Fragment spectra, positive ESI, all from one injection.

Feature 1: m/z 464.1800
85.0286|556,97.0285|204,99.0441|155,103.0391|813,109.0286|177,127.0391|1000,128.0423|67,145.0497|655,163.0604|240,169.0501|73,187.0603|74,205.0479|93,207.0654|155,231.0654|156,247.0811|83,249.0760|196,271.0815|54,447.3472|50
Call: [M+NH4]+ of C19H26O12; a weak lead is COc1cc(OC2OC(COC(=O)CC(C)(O)CC(=O)O)C(O)C(O)C2O)ccc1O or something close to it. Eluted at 1.6 min.
Possible structures for C19H26O12 [M+NH4]+ (probability): COc1cc(OC2OC(COC(=O)CC(C)(O)CC(=O)O)C(O)C(O)C2O)ccc1O: 28% | none of these: 72%
Peak formulas, by exact mass: m/z 85.0286 C4H5O2+ | m/z 97.0285 C5H5O2+ | m/z 99.0441 C5H7O2+ | m/z 103.0391 C4H7O3+ | m/z 109.0286 C6H5O2+ | m/z 127.0391 C6H7O3+ | m/z 145.0497 C6H9O4+ | m/z 163.0604 C6H11O5+ | m/z 169.0501 C8H9O4+ | m/z 187.0603 C8H11O5+ | m/z 207.0654 C11H11O4+ | m/z 231.0654 C13H11O4+ | m/z 247.0811 C10H15O7+ | m/z 249.0760 C13H13O5+ | m/z 271.0815 C12H15O7+ loss of C7H15NO5

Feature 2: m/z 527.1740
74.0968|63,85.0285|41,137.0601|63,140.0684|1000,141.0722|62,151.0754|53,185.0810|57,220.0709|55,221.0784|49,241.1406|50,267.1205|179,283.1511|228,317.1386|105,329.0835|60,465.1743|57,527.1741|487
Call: Best ion formula, uncertain: C22H32NaO13+. Much of the strong signal is not assigned to this ion. Eluted at 1.7 min.

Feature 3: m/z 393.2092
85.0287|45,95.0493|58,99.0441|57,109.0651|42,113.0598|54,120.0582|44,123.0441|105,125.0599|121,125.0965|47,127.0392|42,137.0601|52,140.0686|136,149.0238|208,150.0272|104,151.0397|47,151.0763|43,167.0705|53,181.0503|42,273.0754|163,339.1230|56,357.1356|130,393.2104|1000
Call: Likely Octaethylene glycol, OCCOCCOCCOCCOCCOCCOCCOCCO (C16H34O9, [M+Na]+). This ion alone may not settle the call. Eluted at 1.8 min.
Peak formulas, by exact mass: m/z 85.0287 C4H5O2+ | m/z 95.0493 C6H7O+ | m/z 99.0441 C5H7O2+ | m/z 109.0651 C7H9O+ | m/z 113.0598 C6H9O2+ | m/z 123.0441 C7H7O2+ | m/z 125.0599 C7H9O2+ | m/z 125.0965 C8H13O+ | m/z 127.0392 C6H7O3+ | m/z 137.0601 C8H9O2+ | m/z 149.0238 C8H5O3+ | m/z 151.0397 C8H7O3+ | m/z 151.0763 C9H11O2+ | m/z 167.0705 C9H11O3+ | m/z 181.0503 C9H9O4+ | m/z 393.2104 C16H34NaO9+ precursor

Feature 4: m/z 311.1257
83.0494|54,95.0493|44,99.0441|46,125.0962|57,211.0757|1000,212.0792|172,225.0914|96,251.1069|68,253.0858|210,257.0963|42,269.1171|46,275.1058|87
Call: Best ion formula, uncertain: C19H19O4+. A better scan would help confirm this. Eluted at 1.8 min.
Peak formulas, by exact mass: m/z 83.0494 C5H7O+ | m/z 95.0493 C6H7O+ | m/z 99.0441 C5H7O2+ | m/z 125.0962 C8H13O+ loss of C11H6O3 | m/z 211.0757 C14H11O2+ loss of C5H8O2 | m/z 225.0914 C15H13O2+ loss of C4H6O2 | m/z 251.1069 C17H15O2+ loss of C2H4O2 | m/z 253.0858 C16H13O3+ loss of C3H6O | m/z 257.0963 C19H13O+ loss of 3 H2O | m/z 269.1171 C17H17O3+ loss of C2H2O | m/z 275.1058 C19H15O2+ loss of 2 H2O

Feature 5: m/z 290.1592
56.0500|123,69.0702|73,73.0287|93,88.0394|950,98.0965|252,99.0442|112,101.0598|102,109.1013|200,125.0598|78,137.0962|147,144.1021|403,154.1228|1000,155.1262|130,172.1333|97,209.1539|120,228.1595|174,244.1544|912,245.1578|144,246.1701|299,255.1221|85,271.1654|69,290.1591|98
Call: C13H24NO6+; most likely C13H23NO6 as [M+H]+. No structure assigned. Eluted at 1.8 min.
Peak formulas, by exact mass: m/z 56.0500 C3H6N+ | m/z 69.0702 C5H9+ | m/z 73.0287 C3H5O2+ | m/z 88.0394 C3H6NO2+ | m/z 98.0965 C6H12N+ loss of C7H12O6 | m/z 99.0442 C5H7O2+ loss of C8H17NO4 | m/z 101.0598 C5H9O2+ loss of C8H15NO4 | m/z 109.1013 C8H13+ loss of C5H11NO6 | m/z 125.0598 C7H9O2+ loss of C6H15NO4 | m/z 137.0962 C9H13O+ loss of C4H11NO5 | m/z 144.1021 C7H14NO2+ loss of C6H10O4 | m/z 154.1228 C9H16NO+ loss of C4H8O5 | m/z 172.1333 C9H18NO2+ loss of C4H6O4 | m/z 228.1595 C12H22NO3+ loss of CH2O3 | m/z 244.1544 C12H22NO4+ loss of CH2O2 | m/z 246.1701 C12H24NO4+ loss of CO2 | m/z 255.1221 C13H19O5+ loss of H2O + NH3 | m/z 290.1591 C13H24NO6+ precursor

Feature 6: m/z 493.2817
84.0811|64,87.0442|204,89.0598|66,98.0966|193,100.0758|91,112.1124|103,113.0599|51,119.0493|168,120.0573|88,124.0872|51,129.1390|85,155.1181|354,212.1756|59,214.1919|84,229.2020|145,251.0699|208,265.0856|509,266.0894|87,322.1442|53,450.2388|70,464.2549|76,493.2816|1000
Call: [M+H]+ of C28H36N4O4; a weak lead is O=C1C2c3cc(ccc3OC2c2ccc(O)cc2)C2CC(O)=NCCCN1CCCCNCCCN2 or something close to it. Eluted at 1.9 min.
Possible structures for C28H36N4O4 [M+H]+ (probability): O=C1C2c3cc(ccc3OC2c2ccc(O)cc2)C2CC(O)=NCCCN1CCCCNCCCN2: 35% | O=C1CC2NCCCNCCCCN(CCCN1)C(=O)C=Cc1ccc(O)c(c1)Oc1ccc2cc1: 8% | O=C1CC2NCCCNCCCCN(CCCN1)C(=O)C1c3c(cccc32)OC1c1ccc(O)cc1: 7% | none of these: 50%
Peak formulas, by exact mass: m/z 84.0811 C5H10N+ | m/z 87.0442 C4H7O2+ | m/z 98.0966 C6H12N+ | m/z 100.0758 C5H10NO+ | m/z 112.1124 C7H14N+ | m/z 113.0599 C6H9O2+ | m/z 119.0493 C8H7O+ | m/z 120.0573 C8H8O+• | m/z 124.0872 C6H10N3+ | m/z 129.1390 C7H17N2+ | m/z 155.1181 C8H15N2O+ | m/z 212.1756 C11H22N3O+ | m/z 214.1919 C11H24N3O+ | m/z 229.2020 C11H25N4O+ | m/z 251.0699 C16H11O3+ | m/z 265.0856 C17H13O3+ | m/z 322.1442 C20H20NO3+ loss of C8H17N3O | m/z 450.2388 C26H32N3O4+ loss of C2H5N | m/z 464.2549 C27H34N3O4+ loss of CH3N | m/z 493.2816 C28H37N4O4+ precursor

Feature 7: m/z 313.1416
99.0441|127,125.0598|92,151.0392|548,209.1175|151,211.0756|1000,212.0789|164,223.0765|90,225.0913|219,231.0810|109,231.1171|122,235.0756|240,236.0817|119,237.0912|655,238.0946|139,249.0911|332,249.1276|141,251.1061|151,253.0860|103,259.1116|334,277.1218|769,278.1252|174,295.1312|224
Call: C19H21O4+; most likely C19H20O4 as [M+H]+. No structure assigned. A better scan would help confirm this. Eluted at 2.0 min.
Peak formulas, by exact mass: m/z 99.0441 C5H7O2+ | m/z 125.0598 C7H9O2+ loss of C12H12O2 | m/z 151.0392 C8H7O3+ loss of C11H14O | m/z 209.1175 C12H17O3+ loss of C7H4O | m/z 211.0756 C14H11O2+ loss of C5H10O2 | m/z 223.0765 C15H11O2+ loss of C4H10O2 | m/z 225.0913 C15H13O2+ loss of C4H8O2 | m/z 231.0810 C17H11O+ loss of C2H10O3 | m/z 231.1171 C18H15+ loss of CH6O4 | m/z 235.0756 C16H11O2+ loss of C3H10O2 | m/z 237.0912 C16H13O2+ loss of C3H8O2 | m/z 249.0911 C17H13O2+ loss of C2H8O2 | m/z 249.1276 C18H17O+ loss of CH2O2 + H2O | m/z 251.1061 C17H15O2+ loss of C2H6O2 | m/z 253.0860 C16H13O3+ loss of C3H8O | m/z 259.1116 C19H15O+ loss of 3 H2O | m/z 277.1218 C19H17O2+ loss of 2 H2O | m/z 295.1312 C19H19O3+ loss of H2O

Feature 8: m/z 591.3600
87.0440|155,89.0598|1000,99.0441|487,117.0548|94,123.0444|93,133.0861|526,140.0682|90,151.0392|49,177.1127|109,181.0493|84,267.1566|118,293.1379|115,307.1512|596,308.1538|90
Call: [M+H]+ of C26H54O14; a weak lead is HO-PEG13-OH, OCCOCCOCCOCCOCCOCCOCCOCCOCCOCCOCCOCCOCCO or something close to it. Eluted at 2.1 min.
Possible structures for C26H54O14 [M+H]+ (probability): HO-PEG13-OH, OCCOCCOCCOCCOCCOCCOCCOCCOCCOCCOCCOCCOCCO: 42% | none of these: 58%
Peak formulas, by exact mass: m/z 87.0440 C4H7O2+ | m/z 89.0598 C4H9O2+ | m/z 99.0441 C5H7O2+ | m/z 117.0548 C5H9O3+ | m/z 123.0444 C7H7O2+ | m/z 133.0861 C6H13O3+ | m/z 151.0392 C8H7O3+ | m/z 177.1127 C8H17O4+ | m/z 181.0493 C9H9O4+ | m/z 293.1379 C16H21O5+

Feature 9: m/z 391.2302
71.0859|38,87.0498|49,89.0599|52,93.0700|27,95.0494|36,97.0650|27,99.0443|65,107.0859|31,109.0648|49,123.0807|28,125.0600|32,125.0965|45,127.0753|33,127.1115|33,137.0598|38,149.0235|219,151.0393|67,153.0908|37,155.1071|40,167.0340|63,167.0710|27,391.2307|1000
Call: Best ion formula, uncertain: C15H31N6O6+. The call may need more than this one scan. Eluted at 2.1 min.
Possible structures for C15H30N6O6 [M+H]+ (probability): Hexa(methoxymethyl)melamine, COCN(COC)c1nc(N(COC)COC)nc(N(COC)COC)n1: 23% | none of these: 77%
Peak formulas, by exact mass: m/z 71.0859 C5H11+ | m/z 89.0599 C4H9O2+ | m/z 93.0700 C7H9+ | m/z 95.0494 C6H7O+ | m/z 97.0650 C6H9O+ | m/z 99.0443 C5H7O2+ | m/z 107.0859 C8H11+ | m/z 109.0648 C7H9O+ | m/z 123.0807 C8H11O+ | m/z 125.0600 C7H9O2+ | m/z 125.0965 C8H13O+ | m/z 127.0753 C7H11O2+ | m/z 127.1115 C8H15O+ | m/z 137.0598 C8H9O2+ | m/z 149.0235 C8H5O3+ | m/z 151.0393 C8H7O3+ | m/z 153.0908 C9H13O2+ | m/z 155.1071 C9H15O2+ | m/z 167.0340 C8H7O4+ | m/z 167.0710 C9H11O3+ | m/z 391.2307 C15H31N6O6+ precursor

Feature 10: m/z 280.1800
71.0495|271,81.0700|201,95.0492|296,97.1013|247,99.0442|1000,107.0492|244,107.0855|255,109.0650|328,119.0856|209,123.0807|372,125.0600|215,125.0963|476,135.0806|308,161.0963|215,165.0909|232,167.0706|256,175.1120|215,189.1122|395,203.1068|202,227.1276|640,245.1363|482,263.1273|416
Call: Small ions: 119.0856 C9H11+, 107.0855 C8H11+, 97.1013 C7H13+, 81.0700 C6H9+, 71.0495 C4H7O+. Formula: undetermined. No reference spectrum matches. Eluted at 2.2 min.

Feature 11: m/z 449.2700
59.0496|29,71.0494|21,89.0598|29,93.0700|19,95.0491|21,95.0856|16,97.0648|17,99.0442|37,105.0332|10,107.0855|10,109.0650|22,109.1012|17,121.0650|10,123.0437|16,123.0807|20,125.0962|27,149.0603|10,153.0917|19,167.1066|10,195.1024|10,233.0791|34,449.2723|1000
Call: [M+H]+ of C29H36O4; best candidate, uncertain: Algestone acetophenide, CC(=O)C12OC(C)(c3ccccc3)OC1CC1C3CCC4=CC(=O)CCC4(C)C3CCC12C. Eluted at 2.4 min.
Peak formulas, by exact mass: m/z 59.0496 C3H7O+ | m/z 71.0494 C4H7O+ | m/z 93.0700 C7H9+ | m/z 95.0491 C6H7O+ | m/z 95.0856 C7H11+ | m/z 97.0648 C6H9O+ | m/z 99.0442 C5H7O2+ | m/z 105.0332 C7H5O+ | m/z 107.0855 C8H11+ | m/z 109.0650 C7H9O+ | m/z 109.1012 C8H13+ | m/z 121.0650 C8H9O+ | m/z 123.0437 C7H7O2+ | m/z 123.0807 C8H11O+ | m/z 125.0962 C8H13O+ | m/z 149.0603 C9H9O2+ | m/z 153.0917 C9H13O2+ | m/z 167.1066 C10H15O2+ | m/z 195.1024 C11H15O3+ | m/z 449.2723 C29H37O4+ precursor

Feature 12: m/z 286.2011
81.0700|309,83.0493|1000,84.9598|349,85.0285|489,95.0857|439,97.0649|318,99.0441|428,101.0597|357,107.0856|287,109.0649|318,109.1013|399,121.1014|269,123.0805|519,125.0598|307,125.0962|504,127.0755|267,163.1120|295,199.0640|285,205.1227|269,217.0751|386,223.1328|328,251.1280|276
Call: Best ion formula, uncertain: C15H28NO4+. Eluted at 2.4 min.
Peak formulas, by exact mass: m/z 81.0700 C6H9+ | m/z 83.0493 C5H7O+ | m/z 85.0285 C4H5O2+ | m/z 95.0857 C7H11+ loss of C8H17NO4 | m/z 97.0649 C6H9O+ loss of C9H19NO3 | m/z 99.0441 C5H7O2+ loss of C10H21NO2 | m/z 101.0597 C5H9O2+ loss of C10H19NO2 | m/z 107.0856 C8H11+ loss of C7H17NO4 | m/z 109.0649 C7H9O+ loss of C8H19NO3 | m/z 109.1013 C8H13+ loss of C7H15NO4 | m/z 121.1014 C9H13+ loss of C6H15NO4 | m/z 123.0805 C8H11O+ loss of C7H17NO3 | m/z 125.0598 C7H9O2+ loss of C8H19NO2 | m/z 125.0962 C8H13O+ loss of C7H15NO3 | m/z 127.0755 C7H11O2+ loss of C8H17NO2 | m/z 205.1227 C13H17O2+ loss of C2H11NO2 | m/z 223.1328 C13H19O3+ loss of C2H9NO

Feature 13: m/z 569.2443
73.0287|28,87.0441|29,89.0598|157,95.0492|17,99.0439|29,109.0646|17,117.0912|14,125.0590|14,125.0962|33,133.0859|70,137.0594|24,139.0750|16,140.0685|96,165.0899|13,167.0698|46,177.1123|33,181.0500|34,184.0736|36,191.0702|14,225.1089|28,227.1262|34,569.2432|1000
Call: Small ions: 89.0598 C4H9O2+, 87.0441 C4H7O2+, 73.0287 C3H5O2+. Possible markers: 89.0598 (polyethylene glycol unit). Formula: undetermined. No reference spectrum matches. Eluted at 2.7 min.

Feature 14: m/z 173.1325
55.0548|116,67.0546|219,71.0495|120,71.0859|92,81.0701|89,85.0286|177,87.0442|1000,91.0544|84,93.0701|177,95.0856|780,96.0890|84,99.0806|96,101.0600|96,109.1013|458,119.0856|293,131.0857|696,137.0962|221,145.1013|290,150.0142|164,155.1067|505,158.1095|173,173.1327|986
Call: Composition C13H17+; not identified further. Eluted at 2.7 min.
Peak formulas, by exact mass: m/z 55.0548 C4H7+ loss of C9H10 | m/z 67.0546 C5H7+ loss of C8H10 | m/z 71.0859 C5H11+ loss of C8H6 | m/z 81.0701 C6H9+ loss of C7H8 | m/z 91.0544 C7H7+ loss of C6H10 | m/z 93.0701 C7H9+ loss of C6H8 | m/z 95.0856 C7H11+ loss of C6H6 | m/z 109.1013 C8H13+ loss of C5H4 | m/z 119.0856 C9H11+ loss of C4H6 | m/z 131.0857 C10H11+ loss of C3H6 | m/z 145.1013 C11H13+ loss of C2H4 | m/z 158.1095 C12H14+• | m/z 173.1327 C13H17+ precursor

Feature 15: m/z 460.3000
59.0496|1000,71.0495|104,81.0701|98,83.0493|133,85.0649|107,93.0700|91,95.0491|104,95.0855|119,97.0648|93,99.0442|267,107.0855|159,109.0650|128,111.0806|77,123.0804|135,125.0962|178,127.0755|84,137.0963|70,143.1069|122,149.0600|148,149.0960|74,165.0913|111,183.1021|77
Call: Small ions: 107.0855 C8H11+, 95.0855 C7H11+, 93.0700 C7H9+, 81.0701 C6H9+, 71.0495 C4H7O+, 59.0496 C3H7O+. Formula: undetermined. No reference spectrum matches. Eluted at 2.8 min.

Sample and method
Species: Homo sapiens
Acquired on: Q Exactive
Material: oral cavity swab
Time: day 5
Method: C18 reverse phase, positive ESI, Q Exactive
Extract: ethanol-water (9:1)
